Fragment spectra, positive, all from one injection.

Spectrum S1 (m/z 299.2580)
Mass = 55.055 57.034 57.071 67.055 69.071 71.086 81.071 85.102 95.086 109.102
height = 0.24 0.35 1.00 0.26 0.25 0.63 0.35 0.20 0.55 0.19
ion = [C4H7+] [C3H5O+] [C4H9+] [C5H7+] [C5H9+] [C5H11+] [C6H9+] [C6H13+] [C7H11+] [C8H13+ (C10H22O3 lost)]
Best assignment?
Tentatively the lipid MG 15:0 (C18H36O4, [M+H-H2O]+). Confidence 0.51. Retention 15.9 min. Energy setting: 55.

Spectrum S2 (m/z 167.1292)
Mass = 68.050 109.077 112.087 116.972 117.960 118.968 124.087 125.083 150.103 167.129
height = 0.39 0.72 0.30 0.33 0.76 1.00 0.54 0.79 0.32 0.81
ion = [C4H6N+ (C4H9N3 lost)] [C6H9N2+ (C2H6N2 lost)] [C5H10N3+ (C3H5N lost)] - - - [C6H10N3+ (C2H5N lost)] [C5H9N4+ (C3H6 lost)] [C8H12N3+ (NH3 lost)] [C8H15N4+ precursor]
What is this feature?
Tentative composition C8H15N4+. Confidence 0.81. Retention 15.9 min. Energy setting: 55.

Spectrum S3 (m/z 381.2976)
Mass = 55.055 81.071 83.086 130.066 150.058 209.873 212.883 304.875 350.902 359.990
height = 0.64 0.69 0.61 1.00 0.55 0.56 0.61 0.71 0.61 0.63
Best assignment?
Ion formula C21H42NaO4+; adduct and structure open. This ion alone may not settle the call. Much of the strong signal is not assigned to this ion. Retention 15.9 min. Energy setting: 55.

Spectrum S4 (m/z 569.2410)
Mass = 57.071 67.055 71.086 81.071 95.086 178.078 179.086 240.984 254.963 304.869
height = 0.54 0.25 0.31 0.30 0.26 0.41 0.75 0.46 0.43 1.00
ion = [C4H9+] [C5H7+] [C5H11+] [C6H9+] [C7H11+] [C14H10+•] [C14H11+] - - -
Identity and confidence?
Ion C35H34N2NaO4+, likely [M+Na]+ of C35H34N2O4; structure open. This ion alone may not settle the call. Confidence 0.81. Retention 15.9 min. Energy setting: 55.

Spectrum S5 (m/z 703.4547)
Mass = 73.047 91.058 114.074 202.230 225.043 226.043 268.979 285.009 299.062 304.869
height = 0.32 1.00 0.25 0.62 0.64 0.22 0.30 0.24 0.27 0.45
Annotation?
No formula scored well. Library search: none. Retention 15.9 min. Energy setting: 55.

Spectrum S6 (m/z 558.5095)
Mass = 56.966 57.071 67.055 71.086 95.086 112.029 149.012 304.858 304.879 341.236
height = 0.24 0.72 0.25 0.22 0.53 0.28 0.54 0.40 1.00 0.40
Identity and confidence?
Tentative composition C33H68NO5+. This ion alone may not settle the call. Much of the strong signal is not assigned to this ion. Retention 15.9 min. Energy setting: 55.

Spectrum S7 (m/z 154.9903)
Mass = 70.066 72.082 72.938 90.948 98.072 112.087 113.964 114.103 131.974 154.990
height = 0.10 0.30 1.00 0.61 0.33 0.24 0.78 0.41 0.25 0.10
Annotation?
No formula scored well. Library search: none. Retention 16.0 min. Energy setting: 55.

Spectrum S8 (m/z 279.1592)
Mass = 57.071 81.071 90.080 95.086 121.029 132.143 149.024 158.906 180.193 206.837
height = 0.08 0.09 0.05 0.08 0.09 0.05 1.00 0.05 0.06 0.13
ion = [C4H9+] [C6H9+ (C10H14O4 lost)] - [C7H11+ (C9H12O4 lost)] [C7H5O2+ (C9H18O2 lost)] - [C8H5O3+ (C8H18O lost)] - - -
Best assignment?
Ion C16H23O4+, likely [M+H]+ of C16H22O4; structure open. Class: Benzene and substituted derivatives. Confidence 0.96. Retention 16.0 min. Energy setting: 55.
Ranked candidates for C16H22O4 [M+H]+: 30% Dibutyl phthalate, CCCCOC(=O)c1ccccc1C(=O)OCCCC; 8% Diisobutyl phthalate, CC(C)COC(=O)c1ccccc1C(=O)OCC(C)C; 62% none of these

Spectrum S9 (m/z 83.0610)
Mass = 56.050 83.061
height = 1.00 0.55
ion = [C3H6N+ (HCN lost)] [C4H7N2+ precursor]
What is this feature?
Ion C4H7N2+, likely [M+H]+ of C4H6N2; structure open. Confidence 0.83. Retention 16.0 min. Energy setting: 55.
Ranked candidates for C4H6N2 [M+H]+: 29% Fomepizole, Cc1cn[nH]c1; 8% 4-methylimidazole, Cc1cnc[nH]1; 8% 1-Methylimidazole, Cn1ccnc1; 4% 2-Methylimidazole, Cc1ncc[nH]1; 51% none of these

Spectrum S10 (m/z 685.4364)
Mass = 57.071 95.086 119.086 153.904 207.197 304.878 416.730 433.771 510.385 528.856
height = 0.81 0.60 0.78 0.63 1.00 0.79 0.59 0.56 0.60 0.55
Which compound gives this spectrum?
Ion formula C42H63NaO4P+; adduct and structure open. This ion alone may not settle the call. Much of the strong signal is not assigned to this ion. Retention 16.0 min. Energy setting: 55.

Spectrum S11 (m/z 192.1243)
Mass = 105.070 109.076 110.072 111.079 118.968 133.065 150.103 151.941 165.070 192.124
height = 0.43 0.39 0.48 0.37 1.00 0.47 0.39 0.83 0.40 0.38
ion = - [C6H9N2+ (C3H5N3 lost)] [C5H8N3+ (C4H6N2 lost)] - - [C7H7N3+•] [C8H12N3+ (CH2N2 lost)] - - [C9H14N5+ precursor]
Identity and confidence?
Ion formula C9H14N5+; adduct and structure open. This scan alone may not settle the call. Confidence 0.97. Retention 16.0 min. Energy setting: 55.

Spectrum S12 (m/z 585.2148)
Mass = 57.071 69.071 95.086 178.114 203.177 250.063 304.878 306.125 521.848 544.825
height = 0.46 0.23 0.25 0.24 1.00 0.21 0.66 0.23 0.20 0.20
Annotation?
Tentative composition C35H34KN2O4+. This ion alone may not settle the call. Retention 16.0 min. Energy setting: 55.

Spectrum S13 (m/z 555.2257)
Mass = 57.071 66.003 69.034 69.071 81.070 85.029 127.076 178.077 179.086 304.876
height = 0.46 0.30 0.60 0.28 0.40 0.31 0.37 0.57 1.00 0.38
ion = [C4H9+] - [C4H5O+] [C5H9+] [C6H9+] [C4H5O2+] [C7H11O2+] [C14H10+•] [C14H11+] -
Which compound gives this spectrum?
Ion C34H32N2NaO4+, likely [M+Na]+ of C34H32N2O4; structure open. This ion alone may not settle the call. Confidence 0.87. Retention 16.0 min. Energy setting: 55.

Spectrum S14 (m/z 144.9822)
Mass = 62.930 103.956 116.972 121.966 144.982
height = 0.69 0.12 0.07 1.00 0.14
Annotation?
Reads as inorganic or metal-containing ion. Confidence 0.80. Retention 16.0 min. Energy setting: 55.

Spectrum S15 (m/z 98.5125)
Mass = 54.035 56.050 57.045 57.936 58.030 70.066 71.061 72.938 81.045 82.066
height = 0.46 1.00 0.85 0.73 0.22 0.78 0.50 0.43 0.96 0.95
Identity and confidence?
No formula scored well. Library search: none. Retention 16.0 min. Energy setting: 55.

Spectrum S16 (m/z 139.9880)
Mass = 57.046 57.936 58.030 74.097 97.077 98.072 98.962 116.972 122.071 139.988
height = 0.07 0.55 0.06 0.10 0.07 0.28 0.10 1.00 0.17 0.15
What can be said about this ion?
Likely nickel adduct ion: NiC4H6N2+. Confidence 0.60. The spectrum may be mixed. Retention 16.0 min. Energy setting: 55.

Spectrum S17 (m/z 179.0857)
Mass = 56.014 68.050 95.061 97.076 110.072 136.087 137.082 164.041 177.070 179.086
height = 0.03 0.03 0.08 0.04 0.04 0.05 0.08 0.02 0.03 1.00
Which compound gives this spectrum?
No formula scored well. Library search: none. Retention 16.0 min. Energy setting: 55.

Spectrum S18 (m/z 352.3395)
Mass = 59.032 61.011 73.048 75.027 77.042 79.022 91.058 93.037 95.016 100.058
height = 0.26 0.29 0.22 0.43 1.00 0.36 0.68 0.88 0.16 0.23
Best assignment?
No formula scored well. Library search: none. Retention 16.1 min. Energy setting: 55.

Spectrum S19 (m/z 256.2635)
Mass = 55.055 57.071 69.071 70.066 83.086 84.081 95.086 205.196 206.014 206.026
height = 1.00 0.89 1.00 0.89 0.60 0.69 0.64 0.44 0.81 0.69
ion = [C4H7+] [C4H9+ (C12H25NO lost)] [C5H9+ (C11H25NO lost)] [C4H8N+ (C12H26O lost)] [C6H11+ (C10H23NO lost)] [C5H10N+ (C11H24O lost)] [C7H11+ (C9H23NO lost)] - - -
Identity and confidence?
Ion C16H34NO+, likely [M+H]+ of C16H33NO; structure open. Confidence 0.82. Retention 16.1 min. Energy setting: 55.

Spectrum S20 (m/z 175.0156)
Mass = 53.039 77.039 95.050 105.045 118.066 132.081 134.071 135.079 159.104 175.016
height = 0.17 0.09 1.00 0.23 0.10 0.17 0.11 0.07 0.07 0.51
ion = [C4H5+ (C2H3O4P lost)] [C6H5+ (H3PO4 lost)] [C6H7O+ (HPO3 lost)] - - - - - - [C6H8O4P+ precursor]
What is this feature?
Tentatively Phenylphosphoric acid, O=P(O)(O)Oc1ccccc1 or a related isomer (C6H7O4P, [M+H]+). Confidence 0.58. Retention 16.1 min. Energy setting: 55.
Ranked candidates for C6H7O4P [M+H]+: 26% Phenylphosphoric acid, O=P(O)(O)Oc1ccccc1; 74% none of these

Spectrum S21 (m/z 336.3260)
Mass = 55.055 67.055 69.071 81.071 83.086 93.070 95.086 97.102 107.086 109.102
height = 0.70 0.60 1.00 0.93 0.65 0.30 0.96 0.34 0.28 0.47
ion = [C4H7+] [C5H7+] [C5H9+] [C6H9+] [C6H11+] [C7H9+] [C7H11+] [C7H13+] [C8H11+] [C8H13+]
Identity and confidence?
Tentatively the lipid FA 22:2 amide (C22H41NO, [M+H]+). Confidence 0.90. Retention 16.1 min. Energy setting: 55.

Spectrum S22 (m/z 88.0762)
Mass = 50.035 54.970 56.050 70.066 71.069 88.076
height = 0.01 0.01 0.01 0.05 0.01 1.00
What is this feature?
Neutral losses: H2O to 70.066, CH4O to 56.050. No formula scored well. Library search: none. Retention 16.1 min. Energy setting: 55.

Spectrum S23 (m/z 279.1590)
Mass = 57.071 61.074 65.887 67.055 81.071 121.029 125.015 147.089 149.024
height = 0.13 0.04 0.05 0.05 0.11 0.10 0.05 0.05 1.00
ion = [C4H9+] - - [C5H7+] [C6H9+ (C10H14O4 lost)] [C7H5O2+ (C9H18O2 lost)] - - [C8H5O3+ (C8H18O lost)]
What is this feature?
Ion C16H23O4+, likely [M+H]+ of C16H22O4; structure open. Class: Benzene and substituted derivatives. Confidence 0.97. Retention 16.1 min. Energy setting: 55.
Ranked candidates for C16H22O4 [M+H]+: 30% Dibutyl phthalate, CCCCOC(=O)c1ccccc1C(=O)OCCCC; 8% Diisobutyl phthalate, CC(C)COC(=O)c1ccccc1C(=O)OCC(C)C; 62% none of these

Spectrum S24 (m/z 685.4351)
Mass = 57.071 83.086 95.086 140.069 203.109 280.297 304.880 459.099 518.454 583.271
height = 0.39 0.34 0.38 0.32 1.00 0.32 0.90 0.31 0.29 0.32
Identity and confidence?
Ion formula C42H63NaO4P+; adduct and structure open. This ion alone may not settle the call. Much of the strong signal is not assigned to this ion. Retention 16.2 min. Energy setting: 55.

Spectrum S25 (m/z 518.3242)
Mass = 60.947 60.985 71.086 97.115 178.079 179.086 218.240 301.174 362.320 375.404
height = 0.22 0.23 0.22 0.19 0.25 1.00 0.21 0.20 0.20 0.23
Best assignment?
Ion formula C31H45NNaO4+; adduct and structure open. This ion alone may not settle the call. Much of the strong signal is not assigned to this ion. Retention 16.2 min. Energy setting: 55.

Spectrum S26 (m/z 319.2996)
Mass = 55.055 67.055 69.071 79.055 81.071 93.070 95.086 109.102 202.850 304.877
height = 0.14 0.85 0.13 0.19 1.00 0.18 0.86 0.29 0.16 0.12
ion = [C4H7+] [C5H7+] [C5H9+] [C6H7+] [C6H9+] [C7H9+] [C7H11+] [C8H13+] - -
Identity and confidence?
Ion C22H39O+, likely [M+H-H2O]+ of C22H40O2; structure open. Class: Fatty Acyls. Confidence 0.81. Retention 16.2 min. Energy setting: 55.

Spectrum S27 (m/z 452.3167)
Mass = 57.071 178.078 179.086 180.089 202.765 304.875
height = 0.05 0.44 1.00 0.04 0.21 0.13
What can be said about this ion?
Tentative formulas, best first: C29H42NO3+, score 0.71. If right, neutral C29H41NO3, [M+H]+. Assuming C29H42NO3+: peaks explained: 179.086 C14H11+, 57.071 C4H9+. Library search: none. Retention 16.2 min. Energy setting: 55.

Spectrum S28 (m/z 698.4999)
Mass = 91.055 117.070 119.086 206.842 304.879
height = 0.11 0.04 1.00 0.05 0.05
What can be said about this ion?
Tentative formulas, best first: C42H68NO7+, score 0.54. If right, neutral C42H67NO7, [M+H]+. Assuming C42H68NO7+: assigned ions: 119.086 C9H11+, 117.070 C9H9+, 91.055 C7H7+. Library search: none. Retention 16.2 min. Energy setting: 55.

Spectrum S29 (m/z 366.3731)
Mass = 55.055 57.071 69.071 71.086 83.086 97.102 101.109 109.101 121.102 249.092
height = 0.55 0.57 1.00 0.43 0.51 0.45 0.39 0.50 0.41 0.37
ion = [C4H7+] [C4H9+] [C5H9+] [C5H11+] [C6H11+] [C7H13+] - [C8H13+] [C9H13+] -
Identity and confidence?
Tentative composition C24H48NO+. Confidence 0.66. Retention 16.2 min. Energy setting: 55.

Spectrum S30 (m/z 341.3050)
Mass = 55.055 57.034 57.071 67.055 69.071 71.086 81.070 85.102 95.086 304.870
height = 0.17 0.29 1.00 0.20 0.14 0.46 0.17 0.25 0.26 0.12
ion = [C4H7+] [C3H5O+] [C4H9+] [C5H7+] [C5H9+] [C5H11+] [C6H9+] [C6H13+] [C7H11+] -
Best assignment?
Probably MG 18:0, C21H42O4, as [M+H-H2O]+. Confidence 0.80. Retention 16.2 min. Energy setting: 55.

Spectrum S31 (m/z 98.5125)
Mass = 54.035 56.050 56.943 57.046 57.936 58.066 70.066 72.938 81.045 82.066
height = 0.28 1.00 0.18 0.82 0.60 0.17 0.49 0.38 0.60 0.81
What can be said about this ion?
No formula scored well. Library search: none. The spectrum may be mixed. Retention 16.2 min. Energy setting: 55.

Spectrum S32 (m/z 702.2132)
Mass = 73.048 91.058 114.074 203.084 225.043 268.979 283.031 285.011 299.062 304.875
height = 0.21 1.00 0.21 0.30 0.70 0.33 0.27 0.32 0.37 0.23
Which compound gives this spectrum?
Reads as siloxane background ion. Confidence 0.95. Retention 16.2 min. Energy setting: 55.

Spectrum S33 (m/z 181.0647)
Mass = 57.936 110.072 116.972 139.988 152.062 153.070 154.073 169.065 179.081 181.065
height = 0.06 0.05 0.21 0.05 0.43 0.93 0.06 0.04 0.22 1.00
ion = - - - - [C12H8+•] [C12H9+ (CO lost)] - - - [C13H9O+ precursor]
What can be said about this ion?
Tentative composition C13H9O+. The call may need more than this one scan. Confidence 0.84. Retention 16.2 min. Energy setting: 55.
Ranked candidates for C13H8O [M+H]+: 35% Fluorenone, O=C1c2ccccc2-c2ccccc21; 6% Phenalen-1-one, O=C1C=Cc2cccc3cccc1c23; 59% none of these

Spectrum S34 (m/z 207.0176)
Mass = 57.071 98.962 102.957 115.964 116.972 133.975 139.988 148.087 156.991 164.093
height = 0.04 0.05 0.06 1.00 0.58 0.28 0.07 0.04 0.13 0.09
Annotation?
Likely nickel adduct ion: NiC7H9N4+. Confidence 0.56. Retention 16.2 min. Energy setting: 55.

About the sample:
Source: Bacteroides thetaiotaomicron
Instrument: Thermo Q-Exactive HF
This injection: strain: ATCC 29148; material: microbial cells; method: Fmoc-derivatization-LC-HRMS; time: 24 h; treatment: 13C-labelled inulin tracer
Project: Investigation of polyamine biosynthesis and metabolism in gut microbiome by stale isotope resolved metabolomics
